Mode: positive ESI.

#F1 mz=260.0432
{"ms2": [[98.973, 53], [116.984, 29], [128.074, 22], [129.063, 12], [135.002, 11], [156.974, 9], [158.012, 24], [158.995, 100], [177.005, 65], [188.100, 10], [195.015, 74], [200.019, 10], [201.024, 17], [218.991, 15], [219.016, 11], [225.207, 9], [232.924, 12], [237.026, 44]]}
Probably not a sample metabolite as such: calcium adduct ion, CaC8H14NO6+. This scan alone may not settle the call. tR 123 s.

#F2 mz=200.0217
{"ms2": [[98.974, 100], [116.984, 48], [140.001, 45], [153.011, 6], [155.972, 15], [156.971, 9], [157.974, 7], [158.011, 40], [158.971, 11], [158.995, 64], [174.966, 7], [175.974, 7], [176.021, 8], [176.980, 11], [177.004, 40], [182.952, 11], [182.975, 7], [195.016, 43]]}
Probably not a sample metabolite as such: calcium adduct ion, CaC6H10NO4+. tR 127 s.

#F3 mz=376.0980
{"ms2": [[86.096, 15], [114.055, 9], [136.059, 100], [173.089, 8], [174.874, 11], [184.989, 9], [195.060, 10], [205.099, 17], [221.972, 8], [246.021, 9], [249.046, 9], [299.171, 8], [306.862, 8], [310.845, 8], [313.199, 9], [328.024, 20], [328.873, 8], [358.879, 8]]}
Fragments with one fitting formula: 86.096 C5H12N+. tR 134 s.

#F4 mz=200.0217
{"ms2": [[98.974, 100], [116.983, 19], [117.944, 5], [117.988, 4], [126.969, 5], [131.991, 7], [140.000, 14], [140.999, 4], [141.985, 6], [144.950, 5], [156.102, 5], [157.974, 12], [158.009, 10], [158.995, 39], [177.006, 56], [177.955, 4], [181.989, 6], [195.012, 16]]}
Probably not a sample metabolite as such: calcium adduct ion, CaC6H10NO4+. tR 124 s.

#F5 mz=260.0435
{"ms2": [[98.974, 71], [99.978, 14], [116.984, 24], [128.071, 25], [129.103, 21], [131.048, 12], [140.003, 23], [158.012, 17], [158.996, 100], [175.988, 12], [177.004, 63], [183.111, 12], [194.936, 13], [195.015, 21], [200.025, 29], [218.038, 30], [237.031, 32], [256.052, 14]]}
Probably not a sample metabolite as such: calcium adduct ion, CaC8H14NO6+. tR 118 s.

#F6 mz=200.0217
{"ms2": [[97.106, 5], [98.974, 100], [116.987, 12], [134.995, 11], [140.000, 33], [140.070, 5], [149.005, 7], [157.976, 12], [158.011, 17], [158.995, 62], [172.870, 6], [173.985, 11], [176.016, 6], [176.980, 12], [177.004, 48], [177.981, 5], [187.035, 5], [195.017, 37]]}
Probably not a sample metabolite as such: calcium adduct ion, CaC6H10NO4+. tR 125 s.

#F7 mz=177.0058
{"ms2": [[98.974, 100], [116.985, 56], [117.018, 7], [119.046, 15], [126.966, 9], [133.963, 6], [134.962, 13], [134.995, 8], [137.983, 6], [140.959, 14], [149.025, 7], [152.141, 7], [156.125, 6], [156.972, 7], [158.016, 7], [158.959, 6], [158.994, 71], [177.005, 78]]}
Reads as inorganic or metal-containing ion. tR 120 s.

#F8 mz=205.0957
{"ms2": [[98.975, 17], [116.983, 3], [118.064, 5, "C8H8N+ (piece *c1c[nH]c2ccccc12)"], [132.079, 4], [142.064, 3], [143.071, 3], [144.080, 4, "C10H10N+ (loss of CH3NO2)"], [146.059, 23, "C9H8NO+ (loss of C2H5NO)"], [147.063, 2], [158.972, 5], [158.997, 8], [159.090, 8, "C10H11N2+ tryptophan immonium"], [176.982, 3], [177.008, 7], [188.069, 100, "C11H10NO2+ (loss of NH3)"], [189.072, 9], [195.016, 8], [205.096, 34, "C11H13N2O2+ (precursor)"]]}
[M+H]+ of C11H12N2O2, probably Tryptophan, NC(Cc1c[nH]c2ccccc12)C(=O)O. Likely class: Indoles and derivatives. tR 130 s.
Chance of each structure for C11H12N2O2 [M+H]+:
- Tryptophan, NC(Cc1c[nH]c2ccccc12)C(=O)O (0.80)
- other (0.20)

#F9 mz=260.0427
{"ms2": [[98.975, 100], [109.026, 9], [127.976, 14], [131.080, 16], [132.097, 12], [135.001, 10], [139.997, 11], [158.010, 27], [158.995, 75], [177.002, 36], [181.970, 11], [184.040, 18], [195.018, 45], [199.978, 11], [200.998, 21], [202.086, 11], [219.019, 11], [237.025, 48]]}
Probably not a sample metabolite as such: calcium adduct ion, CaC8H14NO6+. tR 131 s.

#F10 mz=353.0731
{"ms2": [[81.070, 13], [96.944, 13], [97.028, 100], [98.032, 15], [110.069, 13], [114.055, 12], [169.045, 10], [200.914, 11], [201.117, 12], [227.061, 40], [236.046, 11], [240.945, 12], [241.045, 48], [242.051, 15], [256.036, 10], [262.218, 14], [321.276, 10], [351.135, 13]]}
Fragments with one fitting formula: 114.055 C5H8NO2+, 81.070 C6H9+. tR 121 s.

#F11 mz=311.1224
{"ms2": [[84.045, 12], [85.104, 11], [120.078, 8], [123.043, 20, "C7H7O2+"], [130.047, 19], [136.074, 52, "C8H10NO+"], [136.935, 8], [137.078, 12], [147.038, 13, "C4H7N2O4+"], [165.053, 72, "C9H9O3+"], [166.061, 9], [182.079, 90, "C9H12NO3+"], [198.045, 9], [202.087, 14], [212.869, 8], [227.057, 9, "C13H9NO3+•"], [294.112, 8], [311.121, 100, "C14H19N2O6+ (precursor)"]]}
Likely Glutamyltyrosine, NC(CCC(=O)NC(Cc1ccc(O)cc1)C(=O)O)C(=O)O or a close isomer (C14H18N2O6, [M+H]+). Likely class: Carboxylic acids and derivatives. tR 122 s.
Chance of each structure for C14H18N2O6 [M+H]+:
- Glutamyltyrosine, NC(CCC(=O)NC(Cc1ccc(O)cc1)C(=O)O)C(=O)O (0.45)
- alpha-Glutamyl-Tyrosine, NC(CCC(=O)O)C(=O)NC(Cc1ccc(O)cc1)C(=O)O (0.06)
- NC(CCC(=O)NC(Cc1cccc(O)c1)C(=O)O)C(=O)O (in silico) (0.03)
- other (0.46)

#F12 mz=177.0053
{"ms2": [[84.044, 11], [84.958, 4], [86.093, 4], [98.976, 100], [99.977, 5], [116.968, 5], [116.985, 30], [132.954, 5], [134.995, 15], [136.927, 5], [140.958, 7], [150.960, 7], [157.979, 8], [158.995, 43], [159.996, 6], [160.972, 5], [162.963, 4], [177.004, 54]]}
Reads as inorganic or metal-containing ion. tR 117 s.

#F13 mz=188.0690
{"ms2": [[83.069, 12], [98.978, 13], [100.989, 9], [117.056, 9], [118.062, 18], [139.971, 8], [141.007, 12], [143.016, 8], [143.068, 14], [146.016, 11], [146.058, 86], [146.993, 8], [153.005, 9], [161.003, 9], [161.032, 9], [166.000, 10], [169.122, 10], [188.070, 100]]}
Tentative composition C11H10NO2+. This scan alone may not settle the call. tR 129 s.

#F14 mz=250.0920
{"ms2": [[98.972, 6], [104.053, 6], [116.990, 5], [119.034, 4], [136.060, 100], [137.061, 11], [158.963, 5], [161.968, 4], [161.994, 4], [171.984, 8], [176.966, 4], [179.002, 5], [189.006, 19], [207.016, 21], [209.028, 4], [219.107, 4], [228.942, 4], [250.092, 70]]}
Candidate ion formulas, none certain: C9H16NO7+, score 0.17. tR 126 s.

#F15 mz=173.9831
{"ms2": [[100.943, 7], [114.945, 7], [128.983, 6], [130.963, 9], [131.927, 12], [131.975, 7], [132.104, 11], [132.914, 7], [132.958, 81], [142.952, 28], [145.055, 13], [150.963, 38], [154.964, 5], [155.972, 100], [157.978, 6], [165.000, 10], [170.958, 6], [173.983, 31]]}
Reads as inorganic or metal-containing ion. tR 116 s.

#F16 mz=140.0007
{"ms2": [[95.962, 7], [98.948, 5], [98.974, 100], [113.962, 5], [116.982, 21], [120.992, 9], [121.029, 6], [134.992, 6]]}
Reads as inorganic or metal-containing ion. tR 117 s.

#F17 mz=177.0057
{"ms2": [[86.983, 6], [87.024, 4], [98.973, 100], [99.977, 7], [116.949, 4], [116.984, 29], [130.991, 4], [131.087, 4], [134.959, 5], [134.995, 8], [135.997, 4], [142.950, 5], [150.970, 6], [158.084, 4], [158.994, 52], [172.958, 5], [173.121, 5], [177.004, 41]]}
Reads as inorganic or metal-containing ion. tR 119 s.

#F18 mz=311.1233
{"ms2": [[79.050, 7], [84.040, 12], [119.048, 10, "C8H7O+"], [123.042, 7, "C7H7O2+"], [130.048, 14, "C5H8NO3+"], [130.070, 10], [136.042, 7], [136.067, 9], [165.052, 48, "C9H9O3+"], [175.038, 9, "C10H7O3+"], [177.941, 7], [182.079, 55, "C9H12NO3+"], [218.999, 9], [248.086, 17], [291.884, 7], [292.105, 8, "C14H16N2O5+•"], [309.229, 7], [311.123, 100, "C14H19N2O6+ (precursor)"]]}
Likely Glutamyltyrosine, NC(CCC(=O)NC(Cc1ccc(O)cc1)C(=O)O)C(=O)O or a close isomer (C14H18N2O6, [M+H]+). tR 120 s.
Chance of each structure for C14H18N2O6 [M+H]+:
- Glutamyltyrosine, NC(CCC(=O)NC(Cc1ccc(O)cc1)C(=O)O)C(=O)O (0.44)
- alpha-Glutamyl-Tyrosine, NC(CCC(=O)O)C(=O)NC(Cc1ccc(O)cc1)C(=O)O (0.10)
- other (0.46)

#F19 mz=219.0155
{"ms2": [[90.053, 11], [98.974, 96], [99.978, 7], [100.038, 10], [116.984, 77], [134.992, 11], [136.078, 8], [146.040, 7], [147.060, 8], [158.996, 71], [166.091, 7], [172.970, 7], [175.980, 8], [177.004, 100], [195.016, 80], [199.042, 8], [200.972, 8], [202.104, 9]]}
Reads as metal adduct ion. tR 117 s.

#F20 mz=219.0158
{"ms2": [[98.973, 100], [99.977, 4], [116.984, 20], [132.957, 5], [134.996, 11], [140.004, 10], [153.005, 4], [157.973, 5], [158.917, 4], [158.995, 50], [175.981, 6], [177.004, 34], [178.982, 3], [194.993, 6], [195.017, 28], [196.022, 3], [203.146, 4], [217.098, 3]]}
Reads as metal adduct ion. tR 120 s.

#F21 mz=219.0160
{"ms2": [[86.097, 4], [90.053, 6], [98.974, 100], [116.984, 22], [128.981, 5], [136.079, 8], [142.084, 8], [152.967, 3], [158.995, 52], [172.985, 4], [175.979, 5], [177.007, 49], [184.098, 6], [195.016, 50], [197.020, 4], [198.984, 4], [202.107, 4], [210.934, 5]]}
Reads as metal adduct ion. tR 124 s.

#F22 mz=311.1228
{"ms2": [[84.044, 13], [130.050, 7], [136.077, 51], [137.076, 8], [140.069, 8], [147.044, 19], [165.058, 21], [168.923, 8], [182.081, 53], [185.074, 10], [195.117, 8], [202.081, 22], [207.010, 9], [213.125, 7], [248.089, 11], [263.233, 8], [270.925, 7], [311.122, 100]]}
Likely Glutamyltyrosine, NC(CCC(=O)NC(Cc1ccc(O)cc1)C(=O)O)C(=O)O or a close isomer (C14H18N2O6, [M+H]+). tR 119 s.

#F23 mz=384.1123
{"ms2": [[136.075, 11, "C8H10NO+"], [162.079, 19], [163.077, 9], [177.999, 8], [188.055, 26], [192.050, 41], [210.957, 8], [215.141, 8], [252.038, 12], [252.072, 100], [253.076, 16], [275.075, 7], [299.182, 8], [321.207, 8], [339.938, 8], [341.236, 10], [353.981, 9], [384.113, 94, "C14H18N5O8+ (precursor)"]]}
[M+H]+ of C14H17N5O8, probably S-N6-succinyladenosine, O=C(O)CC(Nc1ncnc2c1ncn2C1OC(CO)C(O)C1O)C(=O)O. Likely class: Purine nucleosides. tR 126 s.
Chance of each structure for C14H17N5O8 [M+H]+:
- S-N6-succinyladenosine, O=C(O)CC(Nc1ncnc2c1ncn2C1OC(CO)C(O)C1O)C(=O)O (0.82)
- other (0.18)

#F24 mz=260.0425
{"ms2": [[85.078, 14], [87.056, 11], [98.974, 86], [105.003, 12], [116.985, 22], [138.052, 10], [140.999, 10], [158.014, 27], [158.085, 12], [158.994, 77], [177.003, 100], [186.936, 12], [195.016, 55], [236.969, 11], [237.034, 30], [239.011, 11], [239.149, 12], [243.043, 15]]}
Probably not a sample metabolite as such: calcium adduct ion, CaC8H14NO6+. This scan alone may not settle the call. tR 123 s.

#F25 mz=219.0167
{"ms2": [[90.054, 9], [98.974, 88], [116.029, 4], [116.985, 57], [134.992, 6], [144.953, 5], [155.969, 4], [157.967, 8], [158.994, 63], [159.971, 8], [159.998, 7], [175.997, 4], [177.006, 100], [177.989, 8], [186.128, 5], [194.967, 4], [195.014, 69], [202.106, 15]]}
Reads as metal adduct ion. tR 130 s.

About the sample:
Organism or sample type: Mus musculus
Mass spectrometer: Bruker impact HD (Q-TOF)
Preparation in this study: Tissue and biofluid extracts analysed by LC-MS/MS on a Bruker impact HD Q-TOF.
Sample: time: embryonic day 17.5
Data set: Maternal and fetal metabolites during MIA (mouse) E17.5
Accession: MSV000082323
